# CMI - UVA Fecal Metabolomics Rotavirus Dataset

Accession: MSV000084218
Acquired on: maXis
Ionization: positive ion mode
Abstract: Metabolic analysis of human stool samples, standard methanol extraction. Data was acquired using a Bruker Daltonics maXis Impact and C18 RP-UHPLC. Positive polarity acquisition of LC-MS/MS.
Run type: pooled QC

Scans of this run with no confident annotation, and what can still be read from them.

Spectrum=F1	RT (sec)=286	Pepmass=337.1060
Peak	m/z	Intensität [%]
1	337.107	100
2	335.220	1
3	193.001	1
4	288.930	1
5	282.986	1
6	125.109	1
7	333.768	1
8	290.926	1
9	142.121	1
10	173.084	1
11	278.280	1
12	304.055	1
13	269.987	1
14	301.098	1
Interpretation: Best ion formula, uncertain: C18H18NaO5+. Another ion of the same compound would help confirm this.

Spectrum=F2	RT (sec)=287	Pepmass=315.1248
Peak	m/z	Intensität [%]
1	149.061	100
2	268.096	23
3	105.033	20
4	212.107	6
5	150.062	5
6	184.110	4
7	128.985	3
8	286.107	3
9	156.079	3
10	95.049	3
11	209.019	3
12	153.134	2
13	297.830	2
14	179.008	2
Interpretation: Best ion formula, uncertain: C18H19O5+. This scan alone may not settle the call. Much of the strong signal is not assigned to this ion.

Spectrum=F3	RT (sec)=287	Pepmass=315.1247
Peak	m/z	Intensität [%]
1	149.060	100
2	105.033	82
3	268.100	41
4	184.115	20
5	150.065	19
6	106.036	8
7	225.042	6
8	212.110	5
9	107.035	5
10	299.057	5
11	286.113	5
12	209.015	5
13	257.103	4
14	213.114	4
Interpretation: Tentatively Diethylene glycol dibenzoate, O=C(OCCOCCOC(=O)c1ccccc1)c1ccccc1 (C18H18O5, [M+H]+).

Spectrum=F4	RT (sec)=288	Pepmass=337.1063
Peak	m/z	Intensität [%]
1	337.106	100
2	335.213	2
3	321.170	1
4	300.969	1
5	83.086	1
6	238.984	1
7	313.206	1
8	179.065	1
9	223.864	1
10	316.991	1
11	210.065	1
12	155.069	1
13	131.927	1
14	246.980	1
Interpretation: Best ion formula, uncertain: C18H18NaO5+. Another ion of the same compound would help confirm this.

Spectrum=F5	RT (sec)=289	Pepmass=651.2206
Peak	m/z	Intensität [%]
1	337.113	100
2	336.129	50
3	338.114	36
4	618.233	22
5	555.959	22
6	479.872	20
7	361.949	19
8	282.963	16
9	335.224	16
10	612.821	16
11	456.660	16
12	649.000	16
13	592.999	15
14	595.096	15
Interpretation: Best ion formula, uncertain: C36H36NaO10+. This scan alone may not settle the call. Much of the strong signal is not assigned to this ion.

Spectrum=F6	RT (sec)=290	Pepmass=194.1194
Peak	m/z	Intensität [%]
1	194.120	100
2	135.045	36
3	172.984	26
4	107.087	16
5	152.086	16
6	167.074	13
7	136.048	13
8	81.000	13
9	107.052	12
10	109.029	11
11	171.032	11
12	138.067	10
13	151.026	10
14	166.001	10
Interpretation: Neutral losses: C3H9N to 135.045.

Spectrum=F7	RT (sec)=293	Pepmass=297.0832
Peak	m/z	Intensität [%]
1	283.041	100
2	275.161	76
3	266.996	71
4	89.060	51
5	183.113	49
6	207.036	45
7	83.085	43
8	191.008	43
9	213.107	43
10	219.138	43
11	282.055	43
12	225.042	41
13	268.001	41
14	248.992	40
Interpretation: No annotation.

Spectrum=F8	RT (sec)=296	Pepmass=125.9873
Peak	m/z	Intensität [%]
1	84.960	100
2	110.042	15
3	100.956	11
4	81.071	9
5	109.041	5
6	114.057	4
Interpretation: Likely inorganic or metal-containing ion. This scan alone may not settle the call. Estimated probability 0.78.

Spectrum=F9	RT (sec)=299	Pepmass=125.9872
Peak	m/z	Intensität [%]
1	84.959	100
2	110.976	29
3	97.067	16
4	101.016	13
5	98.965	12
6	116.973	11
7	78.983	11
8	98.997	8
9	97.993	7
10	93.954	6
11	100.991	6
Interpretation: Likely inorganic or metal-containing ion. Estimated probability 0.80.

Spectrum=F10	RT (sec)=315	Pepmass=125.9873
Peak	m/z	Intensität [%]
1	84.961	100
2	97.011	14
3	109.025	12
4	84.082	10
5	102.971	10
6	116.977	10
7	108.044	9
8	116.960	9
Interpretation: Likely inorganic or metal-containing ion. Estimated probability 0.80.

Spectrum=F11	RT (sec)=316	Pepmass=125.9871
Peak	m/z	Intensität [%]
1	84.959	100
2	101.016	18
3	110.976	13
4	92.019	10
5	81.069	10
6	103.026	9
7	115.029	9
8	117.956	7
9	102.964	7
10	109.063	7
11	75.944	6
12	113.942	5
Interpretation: Likely inorganic or metal-containing ion. This scan alone may not settle the call. Estimated probability 0.78.

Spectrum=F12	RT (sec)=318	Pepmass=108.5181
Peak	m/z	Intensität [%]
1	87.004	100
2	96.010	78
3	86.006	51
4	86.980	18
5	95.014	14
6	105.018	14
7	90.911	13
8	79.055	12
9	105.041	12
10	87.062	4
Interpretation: Unknown.

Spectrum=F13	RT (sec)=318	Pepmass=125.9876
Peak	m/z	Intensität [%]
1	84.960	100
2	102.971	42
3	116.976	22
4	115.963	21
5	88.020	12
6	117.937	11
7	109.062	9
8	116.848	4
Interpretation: Likely inorganic or metal-containing ion. Estimated probability 0.80.

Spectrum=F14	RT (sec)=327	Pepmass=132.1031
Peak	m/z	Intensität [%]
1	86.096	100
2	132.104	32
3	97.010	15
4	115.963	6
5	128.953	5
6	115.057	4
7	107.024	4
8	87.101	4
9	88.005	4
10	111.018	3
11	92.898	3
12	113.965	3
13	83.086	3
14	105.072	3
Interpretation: Tentatively Leucine, CC(C)CC(N)C(=O)O or a related isomer (C6H13NO2, [M+H]+). Estimated probability 0.51.
Ranked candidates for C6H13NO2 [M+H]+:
- Leucine, CC(C)CC(N)C(=O)O, p=51%
- Isoleucine, CCC(C)C(N)C(=O)O, p=7%
- something else, p=42%
Annotated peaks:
- m/z 86.096 C5H12N+
- m/z 132.104 C6H14NO2+ (precursor)

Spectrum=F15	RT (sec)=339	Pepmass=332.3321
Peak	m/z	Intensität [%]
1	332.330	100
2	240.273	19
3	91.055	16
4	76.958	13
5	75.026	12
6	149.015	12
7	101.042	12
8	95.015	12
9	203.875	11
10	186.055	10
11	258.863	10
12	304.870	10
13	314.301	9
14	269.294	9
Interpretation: Best ion formula, uncertain: C23H42N+.

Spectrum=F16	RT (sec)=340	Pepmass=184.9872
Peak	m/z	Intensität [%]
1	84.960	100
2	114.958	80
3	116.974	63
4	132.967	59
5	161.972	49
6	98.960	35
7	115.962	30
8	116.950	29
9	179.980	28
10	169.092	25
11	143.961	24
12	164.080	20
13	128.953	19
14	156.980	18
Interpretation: Likely inorganic or metal-containing ion. Estimated probability 0.65.

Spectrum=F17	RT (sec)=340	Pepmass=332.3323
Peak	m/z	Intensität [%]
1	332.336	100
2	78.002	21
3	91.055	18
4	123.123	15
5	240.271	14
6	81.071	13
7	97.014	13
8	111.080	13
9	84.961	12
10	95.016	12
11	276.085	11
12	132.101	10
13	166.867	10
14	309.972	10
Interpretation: Unknown.

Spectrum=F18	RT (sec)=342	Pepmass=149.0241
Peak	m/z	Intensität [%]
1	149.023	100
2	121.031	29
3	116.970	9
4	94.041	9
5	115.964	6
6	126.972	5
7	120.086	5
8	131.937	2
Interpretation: The ion is C8H5O3+. This scan alone may not settle the call.

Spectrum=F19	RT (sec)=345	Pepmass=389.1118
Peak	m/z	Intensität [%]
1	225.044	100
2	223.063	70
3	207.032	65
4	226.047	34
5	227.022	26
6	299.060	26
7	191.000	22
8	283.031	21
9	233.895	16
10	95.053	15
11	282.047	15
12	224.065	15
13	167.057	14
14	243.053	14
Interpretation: [M+Na]+ of C18H17F3N2O3; probably Ridogrel, O=C(O)CCCCON=C(c1cccnc1)c1cccc(C(F)(F)F)c1 or a near isomer. This scan alone may not settle the call. Estimated probability 0.71.
Ranked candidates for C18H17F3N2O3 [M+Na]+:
- Ridogrel, O=C(O)CCCCON=C(c1cccnc1)c1cccc(C(F)(F)F)c1, p=38%
- something else, p=62%
Annotated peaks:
- m/z 167.057 C8H9NO3+•
- m/z 191.000 C7H3FNNaO3+•
- m/z 299.060 C14H10F2N2NaO2+

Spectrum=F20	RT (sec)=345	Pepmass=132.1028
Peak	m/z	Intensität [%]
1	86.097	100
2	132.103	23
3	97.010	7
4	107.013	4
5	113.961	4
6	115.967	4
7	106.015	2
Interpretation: Tentatively Leucine, CC(C)CC(N)C(=O)O or a related isomer (C6H13NO2, [M+H]+). Estimated probability 0.51.
Ranked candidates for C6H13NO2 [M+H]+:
- Leucine, CC(C)CC(N)C(=O)O, p=51%
- Isoleucine, CCC(C)C(N)C(=O)O, p=7%
- something else, p=42%
Annotated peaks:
- m/z 86.097 C5H12N+
- m/z 132.103 C6H14NO2+ (precursor)

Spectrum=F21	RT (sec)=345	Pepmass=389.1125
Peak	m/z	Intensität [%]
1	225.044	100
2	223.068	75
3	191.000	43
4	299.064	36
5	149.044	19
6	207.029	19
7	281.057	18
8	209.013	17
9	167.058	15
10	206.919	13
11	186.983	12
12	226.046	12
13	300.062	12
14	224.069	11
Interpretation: Best ion formula, uncertain: C20H16F3N2O3+. Estimated probability 0.69.
Ranked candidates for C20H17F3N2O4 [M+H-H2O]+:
- floctafenine, O=C(OCC(O)CO)c1ccccc1Nc1ccnc2c(C(F)(F)F)cccc12, p=25%
- something else, p=75%
Annotated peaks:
- m/z 167.058 C8H9NO3+•
- m/z 207.029 C11H4F3N+•
- m/z 225.044 C13H7NO3+•
- m/z 281.057 C18H8F3+

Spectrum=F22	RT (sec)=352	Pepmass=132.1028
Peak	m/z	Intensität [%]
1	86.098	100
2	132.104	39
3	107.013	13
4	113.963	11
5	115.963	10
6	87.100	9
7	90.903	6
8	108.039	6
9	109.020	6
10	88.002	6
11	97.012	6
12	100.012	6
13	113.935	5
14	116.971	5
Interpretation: Tentatively Leucine, CC(C)CC(N)C(=O)O or a related isomer (C6H13NO2, [M+H]+). Class: Carboxylic acids and derivatives. Estimated probability 0.50.
Ranked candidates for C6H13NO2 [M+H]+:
- Leucine, CC(C)CC(N)C(=O)O, p=50%
- Isoleucine, CCC(C)C(N)C(=O)O, p=7%
- something else, p=43%
Annotated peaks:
- m/z 86.098 C5H12N+
- m/z 132.104 C6H14NO2+ (precursor)

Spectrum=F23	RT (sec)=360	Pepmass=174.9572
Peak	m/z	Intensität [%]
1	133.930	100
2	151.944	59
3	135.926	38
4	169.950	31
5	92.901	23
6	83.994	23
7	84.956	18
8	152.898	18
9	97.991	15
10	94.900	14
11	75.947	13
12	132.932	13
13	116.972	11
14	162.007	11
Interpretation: Likely inorganic or metal-containing ion. Estimated probability 0.80.

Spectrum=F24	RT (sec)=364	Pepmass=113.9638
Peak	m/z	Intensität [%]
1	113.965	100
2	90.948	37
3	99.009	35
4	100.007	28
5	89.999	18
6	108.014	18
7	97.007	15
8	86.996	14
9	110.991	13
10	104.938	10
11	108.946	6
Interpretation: Reads as iron adduct ion (FeC2H4NO+). This scan alone may not settle the call. Estimated probability 0.95.

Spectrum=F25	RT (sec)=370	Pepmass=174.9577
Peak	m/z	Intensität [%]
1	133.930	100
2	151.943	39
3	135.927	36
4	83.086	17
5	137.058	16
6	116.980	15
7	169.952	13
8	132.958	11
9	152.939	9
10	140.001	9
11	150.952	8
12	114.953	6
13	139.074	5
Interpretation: Likely inorganic or metal-containing ion. Estimated probability 0.80.

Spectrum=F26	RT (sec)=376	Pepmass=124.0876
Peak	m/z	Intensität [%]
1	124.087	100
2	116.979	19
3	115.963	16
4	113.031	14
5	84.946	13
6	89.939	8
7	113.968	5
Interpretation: Best ion formula, uncertain: C6H10N3+. This scan alone may not settle the call.

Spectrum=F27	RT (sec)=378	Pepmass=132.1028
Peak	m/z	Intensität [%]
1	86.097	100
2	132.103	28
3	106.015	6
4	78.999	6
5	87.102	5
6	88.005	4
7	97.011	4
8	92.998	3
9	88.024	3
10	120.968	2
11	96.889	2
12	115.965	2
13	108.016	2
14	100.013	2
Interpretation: Ion C6H14NO2+, likely [M+H]+ of C6H13NO2; structure open. This scan alone may not settle the call. Estimated probability 0.93.
Ranked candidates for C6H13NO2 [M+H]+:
- Leucine, CC(C)CC(N)C(=O)O, p=47%
- Isoleucine, CCC(C)C(N)C(=O)O, p=6%
- something else, p=47%
Annotated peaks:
- m/z 86.097 C5H12N+
- m/z 132.103 C6H14NO2+ (precursor)

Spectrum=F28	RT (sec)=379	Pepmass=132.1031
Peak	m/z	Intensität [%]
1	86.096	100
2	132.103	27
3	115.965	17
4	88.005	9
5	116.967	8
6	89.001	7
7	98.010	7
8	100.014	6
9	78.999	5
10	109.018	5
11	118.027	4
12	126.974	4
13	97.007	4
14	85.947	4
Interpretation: Tentatively Leucine, CC(C)CC(N)C(=O)O or a related isomer (C6H13NO2, [M+H]+). This scan alone may not settle the call. Estimated probability 0.53.
Ranked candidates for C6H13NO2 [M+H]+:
- Leucine, CC(C)CC(N)C(=O)O, p=53%
- Isoleucine, CCC(C)C(N)C(=O)O, p=5%
- something else, p=42%
Annotated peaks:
- m/z 86.096 C5H12N+
- m/z 132.103 C6H14NO2+ (precursor)

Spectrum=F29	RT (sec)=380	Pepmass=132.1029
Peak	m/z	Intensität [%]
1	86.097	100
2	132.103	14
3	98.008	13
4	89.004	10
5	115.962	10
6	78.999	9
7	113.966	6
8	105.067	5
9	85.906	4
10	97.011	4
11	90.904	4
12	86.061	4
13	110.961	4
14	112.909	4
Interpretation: Ion C6H14NO2+, likely [M+H]+ of C6H13NO2; structure open. This scan alone may not settle the call. Estimated probability 0.93.
Ranked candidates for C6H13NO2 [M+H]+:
- Leucine, CC(C)CC(N)C(=O)O, p=47%
- Isoleucine, CCC(C)C(N)C(=O)O, p=6%
- something else, p=47%
Annotated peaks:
- m/z 86.097 C5H12N+
- m/z 132.103 C6H14NO2+ (precursor)
